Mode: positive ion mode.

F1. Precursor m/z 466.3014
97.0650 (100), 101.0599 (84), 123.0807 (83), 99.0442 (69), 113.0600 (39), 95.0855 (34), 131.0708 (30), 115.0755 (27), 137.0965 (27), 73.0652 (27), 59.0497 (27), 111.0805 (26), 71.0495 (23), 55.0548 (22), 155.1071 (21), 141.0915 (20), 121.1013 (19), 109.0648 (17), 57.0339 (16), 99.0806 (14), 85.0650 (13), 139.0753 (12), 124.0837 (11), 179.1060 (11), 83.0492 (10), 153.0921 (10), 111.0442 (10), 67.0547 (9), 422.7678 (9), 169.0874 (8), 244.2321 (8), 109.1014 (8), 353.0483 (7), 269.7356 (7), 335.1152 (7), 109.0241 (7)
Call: Ion C22H44NO9+, likely [M+NH4]+ of C22H40O9; structure open. (p = 0.90). Elutes at 3.5 min.
Assigned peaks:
  55.0548 C4H7+
  57.0339 C3H5O+
  59.0497 C3H7O+
  67.0547 C5H7+
  71.0495 C4H7O+
  73.0652 C4H9O+
  83.0492 C5H7O+
  85.0650 C5H9O+
  95.0855 C7H11+
  97.0650 C6H9O+
  99.0442 C5H7O2+
  99.0806 C6H11O+
  101.0599 C5H9O2+
  109.0648 C7H9O+
  109.1014 C8H13+
  111.0442 C6H7O2+
  111.0805 C7H11O+
  113.0600 C6H9O2+
  115.0755 C6H11O2+
  121.1013 C9H13+
  131.0708 C6H11O3+
  137.0965 C9H13O+
  139.0753 C8H11O2+
  141.0915 C8H13O2+
  153.0921 C9H13O2+
  155.1071 C9H15O2+
  169.0874 C9H13O3+

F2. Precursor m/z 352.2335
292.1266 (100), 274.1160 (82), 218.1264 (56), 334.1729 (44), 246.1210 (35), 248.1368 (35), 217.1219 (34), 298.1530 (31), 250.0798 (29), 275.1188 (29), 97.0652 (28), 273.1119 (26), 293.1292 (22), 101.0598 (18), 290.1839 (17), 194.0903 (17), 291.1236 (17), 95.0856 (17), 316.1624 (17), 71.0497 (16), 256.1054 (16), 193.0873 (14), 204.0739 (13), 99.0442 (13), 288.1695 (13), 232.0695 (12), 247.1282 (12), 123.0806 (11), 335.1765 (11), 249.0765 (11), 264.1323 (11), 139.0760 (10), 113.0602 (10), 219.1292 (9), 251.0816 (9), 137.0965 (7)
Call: Ion formula probably C16H34NO7+. This spectrum alone may not be enough to confirm it. Much of the strong signal is not assigned to this ion. Elutes at 4.7 min.

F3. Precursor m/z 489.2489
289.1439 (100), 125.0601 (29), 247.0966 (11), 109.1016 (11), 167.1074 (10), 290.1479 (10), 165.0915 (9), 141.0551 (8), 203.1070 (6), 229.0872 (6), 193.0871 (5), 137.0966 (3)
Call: Ranked ion formulas (unconfirmed): C27H37O8+ (92% of fragment height). Under C27H37O8+: peaks explained: 289.1439 C17H21O4+, 247.0966 C14H15O4+, 229.0872 C14H13O3+, 203.1070 C13H15O2+, 193.0871 C11H13O3+, 167.1074 C10H15O2+, 165.0915 C10H13O2+, 141.0551 C7H9O3+, 125.0601 C7H9O2+, 109.1016 C8H13+. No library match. Elutes at 5.2 min.

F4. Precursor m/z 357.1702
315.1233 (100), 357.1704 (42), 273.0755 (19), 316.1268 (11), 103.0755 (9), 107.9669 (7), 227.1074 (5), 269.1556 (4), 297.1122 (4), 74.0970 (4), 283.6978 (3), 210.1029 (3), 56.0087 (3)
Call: Ion formula probably C21H25O5+. (p = 0.74). Elutes at 5.2 min.
Assigned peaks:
  103.0755 C5H11O2+
  227.1074 C15H15O2+ loss of C6H10O3
  315.1233 C18H19O5+ loss of C3H6
  357.1704 C21H25O5+ (precursor)

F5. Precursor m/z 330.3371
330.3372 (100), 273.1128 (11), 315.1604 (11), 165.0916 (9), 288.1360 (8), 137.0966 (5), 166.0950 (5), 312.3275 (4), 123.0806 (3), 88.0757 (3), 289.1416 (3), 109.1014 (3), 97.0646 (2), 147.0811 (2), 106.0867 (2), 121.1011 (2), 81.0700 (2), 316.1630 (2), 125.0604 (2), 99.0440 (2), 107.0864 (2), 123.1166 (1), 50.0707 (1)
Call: Ion formula probably C20H44NO2+. Elutes at 5.6 min.

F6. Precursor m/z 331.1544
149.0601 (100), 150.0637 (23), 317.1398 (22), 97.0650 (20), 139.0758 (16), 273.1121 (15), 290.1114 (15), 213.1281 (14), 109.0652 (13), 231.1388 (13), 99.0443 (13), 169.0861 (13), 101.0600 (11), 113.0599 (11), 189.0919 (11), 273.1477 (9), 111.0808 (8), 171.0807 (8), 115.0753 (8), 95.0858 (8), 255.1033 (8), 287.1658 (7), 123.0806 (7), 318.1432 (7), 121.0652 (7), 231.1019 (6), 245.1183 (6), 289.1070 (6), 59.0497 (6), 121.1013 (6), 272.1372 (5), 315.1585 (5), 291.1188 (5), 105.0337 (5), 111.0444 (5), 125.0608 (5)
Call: Ion formula probably C19H23O5+. (p = 0.89). Elutes at 5.8 min.
Assigned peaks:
  59.0497 C3H7O+
  95.0858 C7H11+
  97.0650 C6H9O+
  99.0443 C5H7O2+
  101.0600 C5H9O2+
  105.0337 C7H5O+
  109.0652 C7H9O+
  111.0444 C6H7O2+
  111.0808 C7H11O+
  113.0599 C6H9O2+
  115.0753 C6H11O2+
  121.0652 C8H9O+
  121.1013 C9H13+
  125.0608 C7H9O2+
  139.0758 C8H11O2+ loss of C11H12O3
  149.0601 C9H9O2+ loss of C10H14O3
  169.0861 C9H13O3+ loss of C10H10O2
  171.0807 C12H11O+ loss of C7H12O4
  189.0919 C12H13O2+ loss of C7H10O3
  213.1281 C15H17O+ loss of C4H6O4
  231.1019 C14H15O3+ loss of C5H8O2
  231.1388 C15H19O2+ loss of C4H4O3
  245.1183 C15H17O3+ loss of C4H6O2
  255.1033 C16H15O3+ loss of C3H8O2
  273.1121 C16H17O4+ loss of C3H6O
  287.1658 C18H23O3+ loss of CO2
  289.1070 C16H17O5+ loss of C3H6
  317.1398 C18H21O5+ loss of CH2

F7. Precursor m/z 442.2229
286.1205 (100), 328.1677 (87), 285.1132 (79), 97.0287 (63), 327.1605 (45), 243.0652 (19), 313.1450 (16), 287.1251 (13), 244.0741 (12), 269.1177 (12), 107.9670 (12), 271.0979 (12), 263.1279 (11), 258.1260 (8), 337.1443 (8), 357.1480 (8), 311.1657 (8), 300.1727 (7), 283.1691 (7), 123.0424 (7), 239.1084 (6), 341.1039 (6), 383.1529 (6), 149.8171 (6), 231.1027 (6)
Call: Ion C25H32NO6+, likely [M+NH4]+ of C25H28O6; structure open. (p = 0.90). Elutes at 5.8 min.
Assigned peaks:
  97.0287 C5H5O2+
  231.1027 C14H15O3+
  243.0652 C14H11O4+ loss of C11H21NO2
  244.0741 C14H12O4+•
  263.1279 C15H19O4+ loss of C10H13NO2
  269.1177 C17H17O3+ loss of C8H15NO3
  271.0979 C16H15O4+ loss of C9H17NO2
  283.1691 C19H23O2+ loss of C6H9NO4
  285.1132 C17H17O4+ loss of C8H15NO2
  286.1205 C17H18O4+•
  311.1657 C20H23O3+ loss of C5H9NO3
  313.1450 C19H21O4+ loss of C6H11NO2
  327.1605 C20H23O4+ loss of C5H9NO2
  328.1677 C20H24O4+•
  337.1443 C21H21O4+ loss of C4H11NO2
  341.1039 C19H17O6+ loss of C6H15N

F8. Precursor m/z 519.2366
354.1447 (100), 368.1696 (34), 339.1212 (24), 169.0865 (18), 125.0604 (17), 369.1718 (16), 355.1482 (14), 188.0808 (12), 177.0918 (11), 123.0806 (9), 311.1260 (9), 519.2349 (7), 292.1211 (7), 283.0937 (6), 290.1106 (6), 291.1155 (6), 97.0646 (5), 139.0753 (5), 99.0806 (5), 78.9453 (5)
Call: Small ions: 169.0865 C9H13O3+, 125.0604 C7H9O2+, 97.0646 C6H9O+. No formula scored well. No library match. Elutes at 5.9 min.

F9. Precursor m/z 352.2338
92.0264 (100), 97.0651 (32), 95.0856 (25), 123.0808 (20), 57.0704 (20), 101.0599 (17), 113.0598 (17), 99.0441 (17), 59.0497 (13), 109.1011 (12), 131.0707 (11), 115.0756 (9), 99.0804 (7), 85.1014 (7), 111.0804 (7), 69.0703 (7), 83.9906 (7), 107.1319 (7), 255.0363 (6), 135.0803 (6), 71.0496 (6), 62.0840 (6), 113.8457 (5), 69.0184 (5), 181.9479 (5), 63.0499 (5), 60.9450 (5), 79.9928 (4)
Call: Ranked ion formulas (unconfirmed): C16H34NO7+ (90% of fragment height). The first would be C16H30O7 as [M+NH4]+. Under C16H34NO7+: peaks explained: 135.0803 C9H11O+, 131.0707 C6H11O3+, 115.0756 C6H11O2+, 113.0598 C6H9O2+, 111.0804 C7H11O+, 109.1011 C8H13+, 101.0599 C5H9O2+, 99.0804 C6H11O+, 99.0441 C5H7O2+, 97.0651 C6H9O+, 95.0856 C7H11+, 85.1014 C6H13+, 71.0496 C4H7O+, 69.0703 C5H9+, 59.0497 C3H7O+, 57.0704 C4H9+. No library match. Elutes at 6.3 min.

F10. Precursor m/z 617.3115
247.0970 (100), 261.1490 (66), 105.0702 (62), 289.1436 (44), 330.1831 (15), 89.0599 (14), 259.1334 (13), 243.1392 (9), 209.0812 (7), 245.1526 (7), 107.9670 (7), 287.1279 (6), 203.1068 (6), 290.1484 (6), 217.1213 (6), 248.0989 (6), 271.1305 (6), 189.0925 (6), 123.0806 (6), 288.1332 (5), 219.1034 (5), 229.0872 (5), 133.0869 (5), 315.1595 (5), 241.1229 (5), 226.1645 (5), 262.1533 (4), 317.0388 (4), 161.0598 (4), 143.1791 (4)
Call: Small ions: 105.0702 C8H9+, 89.0599 C4H9O2+. No formula scored well. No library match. Elutes at 6.5 min.

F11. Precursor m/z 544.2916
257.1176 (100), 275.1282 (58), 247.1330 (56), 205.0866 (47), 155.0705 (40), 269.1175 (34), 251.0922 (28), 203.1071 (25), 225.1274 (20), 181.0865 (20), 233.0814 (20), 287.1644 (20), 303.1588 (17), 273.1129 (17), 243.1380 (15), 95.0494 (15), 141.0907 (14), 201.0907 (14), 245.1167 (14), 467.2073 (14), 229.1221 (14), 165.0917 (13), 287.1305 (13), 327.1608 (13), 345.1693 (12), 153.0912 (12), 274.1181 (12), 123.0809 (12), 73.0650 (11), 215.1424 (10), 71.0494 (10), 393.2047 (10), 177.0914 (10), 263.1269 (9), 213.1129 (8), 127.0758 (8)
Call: Ion C30H42NO8+, likely [M+NH4]+ of C30H38O8; structure open. (p = 0.81). Elutes at 6.5 min.
Assigned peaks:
  71.0494 C4H7O+
  73.0650 C4H9O+
  95.0494 C6H7O+
  127.0758 C7H11O2+
  141.0907 C8H13O2+
  153.0912 C9H13O2+
  155.0705 C8H11O3+
  165.0917 C10H13O2+
  177.0914 C11H13O2+
  181.0865 C10H13O3+
  201.0907 C13H13O2+
  203.1071 C13H15O2+
  205.0866 C12H13O3+
  213.1129 C11H17O4+
  225.1274 C16H17O+
  229.1221 C15H17O2+
  233.0814 C13H13O4+
  243.1380 C16H19O2+
  247.1330 C15H19O3+
  251.0922 C13H15O5+
  257.1176 C16H17O3+
  269.1175 C17H17O3+
  273.1129 C16H17O4+
  275.1282 C16H19O4+
  287.1305 C20H17NO+•
  287.1644 C18H23O3+
  327.1608 C20H23O4+
  467.2073 C27H31O7+ loss of C3H11NO

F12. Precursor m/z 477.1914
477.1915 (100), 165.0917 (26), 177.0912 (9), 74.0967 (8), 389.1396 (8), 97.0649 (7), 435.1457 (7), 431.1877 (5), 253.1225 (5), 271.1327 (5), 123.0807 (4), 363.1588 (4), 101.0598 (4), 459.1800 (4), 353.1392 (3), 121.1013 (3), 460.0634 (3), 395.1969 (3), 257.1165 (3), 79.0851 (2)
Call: Losses from the precursor: C3H6 to 435.1457. Ranked ion formulas (unconfirmed): C20H33N2O9S+ (87% of fragment height). The first would be C20H32N2O9S as [M+H]+. Under C20H33N2O9S+: fragments: 459.1800 C20H31N2O8S+, 435.1457 C17H27N2O9S+, 389.1396 C16H25N2O7S+, 363.1588 C15H27N2O6S+, 353.1392 C13H25N2O7S+, 257.1165 C8H21N2O5S+, 177.0912 C11H13O2+, 165.0917 C10H13O2+, 121.1013 C9H13+, 101.0598 C5H9O2+, 97.0649 C6H9O+, 74.0967 C4H12N+. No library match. Elutes at 6.5 min.

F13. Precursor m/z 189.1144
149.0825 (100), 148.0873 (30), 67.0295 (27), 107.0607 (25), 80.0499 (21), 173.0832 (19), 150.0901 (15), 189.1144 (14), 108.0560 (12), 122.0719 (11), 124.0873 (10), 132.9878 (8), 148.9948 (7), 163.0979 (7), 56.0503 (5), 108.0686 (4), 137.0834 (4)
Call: Ion formula probably C10H13N4+. This scan alone may not settle the call. (p = 0.80). Elutes at 9.3 min.
Candidates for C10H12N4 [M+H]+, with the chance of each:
  2,3,6,7-tetramethylpyrazino[2,3-b]pyrazine, Cc1nc2nc(C)c(C)nc2nc1C: 14%
  Cc1cc(C)n2nc(C3CC3)nc2n1 (in silico): 3%
  something else: 83%
Assigned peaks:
  56.0503 C3H6N+ loss of C7H7N3
  67.0295 C3H3N2+ loss of C7H10N2
  80.0499 C5H6N+ loss of C5H7N3
  107.0607 C6H7N2+ loss of C4H6N2
  108.0560 C5H6N3+ loss of C5H7N
  122.0719 C6H8N3+ loss of C4H5N
  124.0873 C6H10N3+ loss of C4H3N
  137.0834 C6H9N4+ loss of C4H4
  148.0873 C8H10N3+ loss of C2H3N
  149.0825 C7H9N4+ loss of C3H4
  150.0901 C7H10N4+•
  163.0979 C8H11N4+ loss of C2H2
  173.0832 C9H9N4+ loss of CH4
  189.1144 C10H13N4+ (precursor)

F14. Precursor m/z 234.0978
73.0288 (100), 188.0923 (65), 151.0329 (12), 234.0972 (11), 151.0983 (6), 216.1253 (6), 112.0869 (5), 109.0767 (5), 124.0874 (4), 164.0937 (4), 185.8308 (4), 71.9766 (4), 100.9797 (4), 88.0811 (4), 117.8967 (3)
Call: Losses from the precursor: CH2O2 to 188.0923. Ranked ion formulas (unconfirmed): C9H16NO6+ (38% of fragment height). The first would be C9H15NO6 as [M+H]+. Under C9H16NO6+: fragments: 188.0923 C8H14NO4+, 73.0288 C3H5O2+. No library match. Elutes at 10.9 min.

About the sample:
Species: Homo sapiens
Mass spectrometer: Q Exactive
Method: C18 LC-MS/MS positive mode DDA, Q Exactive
Treatment: peroxymonosulfate bleaching
Material: tooth crown (enamel and dentin)
Dataset: phase 3 300 human teeth samples
